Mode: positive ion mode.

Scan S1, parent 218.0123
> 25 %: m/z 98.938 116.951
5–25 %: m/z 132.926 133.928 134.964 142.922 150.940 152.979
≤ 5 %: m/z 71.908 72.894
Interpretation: Reads as inorganic or metal-containing ion. (p = 0.80). Retention 1.8 min.

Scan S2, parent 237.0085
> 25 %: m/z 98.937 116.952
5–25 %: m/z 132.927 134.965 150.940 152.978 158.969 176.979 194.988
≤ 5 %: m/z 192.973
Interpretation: Reads as inorganic or metal-containing ion. (p = 0.80). Retention 1.7 min.

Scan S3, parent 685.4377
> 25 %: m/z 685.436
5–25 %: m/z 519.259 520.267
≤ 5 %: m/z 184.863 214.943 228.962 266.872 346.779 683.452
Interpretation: Best ion formula, uncertain: C42H63NaO4P+. This ion alone may not settle the call. Retention 6.6 min.

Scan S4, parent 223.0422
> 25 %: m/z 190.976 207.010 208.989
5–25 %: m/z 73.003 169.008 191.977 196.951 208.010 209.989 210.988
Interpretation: Reads as inorganic or metal-containing ion. This scan alone may not settle the call. (p = 0.61). Retention 4.0 min.

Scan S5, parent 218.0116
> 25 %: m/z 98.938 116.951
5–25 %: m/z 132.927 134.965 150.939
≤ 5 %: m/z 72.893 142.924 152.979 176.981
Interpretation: Reads as inorganic or metal-containing ion. (p = 0.80). Retention 1.7 min.

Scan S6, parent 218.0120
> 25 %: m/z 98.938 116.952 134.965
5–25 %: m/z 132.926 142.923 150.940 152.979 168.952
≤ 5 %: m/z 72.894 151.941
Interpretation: Reads as inorganic or metal-containing ion. (p = 0.80). Retention 2.5 min.

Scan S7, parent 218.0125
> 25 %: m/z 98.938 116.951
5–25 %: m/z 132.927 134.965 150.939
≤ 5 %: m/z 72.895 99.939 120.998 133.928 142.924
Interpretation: Reads as inorganic or metal-containing ion. (p = 0.80). Retention 2.4 min.

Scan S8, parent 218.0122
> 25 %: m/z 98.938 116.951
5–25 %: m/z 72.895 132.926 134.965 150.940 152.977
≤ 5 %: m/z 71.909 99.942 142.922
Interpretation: Reads as inorganic or metal-containing ion. (p = 0.80). Retention 2.4 min.

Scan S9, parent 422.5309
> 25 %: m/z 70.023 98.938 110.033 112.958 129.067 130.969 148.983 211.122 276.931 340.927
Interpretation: Reads as inorganic or metal-containing ion. (p = 0.65). Retention 3.6 min.

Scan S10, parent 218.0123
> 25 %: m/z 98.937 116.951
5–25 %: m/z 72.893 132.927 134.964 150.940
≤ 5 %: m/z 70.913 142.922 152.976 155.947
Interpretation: Reads as inorganic or metal-containing ion. (p = 0.80). Retention 1.7 min.

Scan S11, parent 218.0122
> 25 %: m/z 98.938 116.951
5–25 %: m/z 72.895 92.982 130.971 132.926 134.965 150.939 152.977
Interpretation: Reads as inorganic or metal-containing ion. (p = 0.80). Retention 3.4 min.

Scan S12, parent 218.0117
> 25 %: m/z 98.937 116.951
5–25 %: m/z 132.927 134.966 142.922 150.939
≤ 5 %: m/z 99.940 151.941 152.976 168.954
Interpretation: Reads as inorganic or metal-containing ion. (p = 0.80). Retention 2.4 min.

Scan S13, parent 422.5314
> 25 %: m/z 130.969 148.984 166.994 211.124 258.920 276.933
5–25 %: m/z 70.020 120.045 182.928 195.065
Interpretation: Reads as inorganic or metal-containing ion. (p = 0.80). Retention 3.6 min.

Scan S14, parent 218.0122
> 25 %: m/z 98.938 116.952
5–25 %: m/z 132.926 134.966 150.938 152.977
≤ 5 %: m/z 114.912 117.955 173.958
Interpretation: Reads as inorganic or metal-containing ion. (p = 0.80). Retention 1.8 min.

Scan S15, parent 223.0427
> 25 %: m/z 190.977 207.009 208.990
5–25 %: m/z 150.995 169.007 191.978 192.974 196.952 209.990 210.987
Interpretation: Reads as inorganic or metal-containing ion. This scan alone may not settle the call. (p = 0.75). Retention 4.0 min.

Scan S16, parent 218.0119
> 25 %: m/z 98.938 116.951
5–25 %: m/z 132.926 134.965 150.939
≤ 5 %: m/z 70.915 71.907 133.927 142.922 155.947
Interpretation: Reads as inorganic or metal-containing ion. (p = 0.80). Retention 1.8 min.

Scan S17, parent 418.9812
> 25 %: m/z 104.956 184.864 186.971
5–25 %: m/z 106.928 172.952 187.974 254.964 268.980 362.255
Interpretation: Reads as inorganic or metal-containing ion. (p = 0.80). Retention 6.4 min.

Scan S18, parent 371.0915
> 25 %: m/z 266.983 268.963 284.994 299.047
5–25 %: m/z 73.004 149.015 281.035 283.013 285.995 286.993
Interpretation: Likely iron adduct ion: FeC14H23N2O6+. This scan alone may not settle the call. (p = 0.73). Retention 6.2 min.

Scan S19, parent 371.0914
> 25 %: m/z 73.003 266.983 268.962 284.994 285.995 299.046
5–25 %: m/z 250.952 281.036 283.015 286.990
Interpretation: Formula candidates: C15H19N2O7S+ (68% of fragment height). Retention 6.6 min.

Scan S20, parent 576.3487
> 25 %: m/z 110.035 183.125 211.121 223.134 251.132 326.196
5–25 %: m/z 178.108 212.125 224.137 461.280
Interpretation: Formula candidates: C31H50N3O5S+ (89% of fragment height). Retention 2.9 min.

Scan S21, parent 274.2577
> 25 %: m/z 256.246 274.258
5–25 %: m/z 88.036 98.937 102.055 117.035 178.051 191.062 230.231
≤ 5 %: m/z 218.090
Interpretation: Mass differences fit H2O to 256.246. Retention 4.3 min.

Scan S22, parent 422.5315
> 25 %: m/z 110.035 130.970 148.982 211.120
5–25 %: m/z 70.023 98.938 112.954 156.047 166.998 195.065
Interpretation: Reads as inorganic or metal-containing ion. This scan alone may not settle the call. (p = 0.78). Retention 2.9 min.

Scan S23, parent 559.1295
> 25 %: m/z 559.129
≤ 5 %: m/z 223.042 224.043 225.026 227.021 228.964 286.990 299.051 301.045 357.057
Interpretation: Formula candidates: C17H28N4O15P+ (92% of fragment height). Retention 6.1 min.

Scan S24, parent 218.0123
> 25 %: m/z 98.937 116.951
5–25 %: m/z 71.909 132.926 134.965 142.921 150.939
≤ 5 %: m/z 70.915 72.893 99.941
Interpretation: Reads as inorganic or metal-containing ion. (p = 0.80). Retention 1.6 min.

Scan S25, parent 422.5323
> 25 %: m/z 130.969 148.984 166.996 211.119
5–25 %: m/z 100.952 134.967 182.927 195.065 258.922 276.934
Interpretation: Reads as inorganic or metal-containing ion. (p = 0.80). Retention 3.0 min.

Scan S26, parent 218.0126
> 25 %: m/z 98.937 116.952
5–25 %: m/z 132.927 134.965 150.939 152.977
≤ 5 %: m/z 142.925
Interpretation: Reads as inorganic or metal-containing ion. (p = 0.80). Retention 1.8 min.

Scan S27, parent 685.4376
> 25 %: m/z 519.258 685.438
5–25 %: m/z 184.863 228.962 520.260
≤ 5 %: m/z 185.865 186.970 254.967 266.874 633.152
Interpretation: Ion formula C42H63NaO4P+; adduct and structure open. This ion alone may not settle the call. Retention 6.5 min.

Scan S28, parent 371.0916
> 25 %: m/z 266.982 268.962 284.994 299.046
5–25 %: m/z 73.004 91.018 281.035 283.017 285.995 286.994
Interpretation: Likely iron adduct ion: FeC14H23N2O6+. This scan alone may not settle the call. (p = 0.73). Retention 6.2 min.

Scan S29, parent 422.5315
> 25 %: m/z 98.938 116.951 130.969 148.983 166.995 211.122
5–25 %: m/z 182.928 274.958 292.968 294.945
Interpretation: Reads as inorganic or metal-containing ion. (p = 0.80). Retention 2.4 min.

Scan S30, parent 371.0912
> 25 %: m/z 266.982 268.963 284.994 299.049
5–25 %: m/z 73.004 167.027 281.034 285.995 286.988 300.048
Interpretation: Likely iron adduct ion: FeC14H23N2O6+. This scan alone may not settle the call. (p = 0.73). Retention 6.1 min.

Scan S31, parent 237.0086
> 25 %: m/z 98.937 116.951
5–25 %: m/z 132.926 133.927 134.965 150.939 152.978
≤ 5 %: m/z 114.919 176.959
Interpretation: Reads as inorganic or metal-containing ion. (p = 0.80). Retention 1.6 min.

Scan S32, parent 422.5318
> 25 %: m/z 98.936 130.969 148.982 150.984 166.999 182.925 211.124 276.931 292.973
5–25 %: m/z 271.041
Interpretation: Reads as inorganic or metal-containing ion. (p = 0.80). Retention 2.3 min.

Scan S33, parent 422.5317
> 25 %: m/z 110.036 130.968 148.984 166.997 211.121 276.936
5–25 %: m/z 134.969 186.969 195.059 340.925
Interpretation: Reads as inorganic or metal-containing ion. (p = 0.80). Retention 3.6 min.

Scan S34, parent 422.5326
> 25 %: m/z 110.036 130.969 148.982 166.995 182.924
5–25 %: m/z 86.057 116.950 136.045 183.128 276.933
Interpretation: Reads as inorganic or metal-containing ion. (p = 0.80). Retention 3.6 min.

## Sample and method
Mass spectrometer: impact HD
Study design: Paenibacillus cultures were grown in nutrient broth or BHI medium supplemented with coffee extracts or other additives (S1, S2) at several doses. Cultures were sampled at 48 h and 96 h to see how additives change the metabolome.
This injection: run type: blank
Title: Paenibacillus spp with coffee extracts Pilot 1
Keywords: Paenibacillus, Coffee
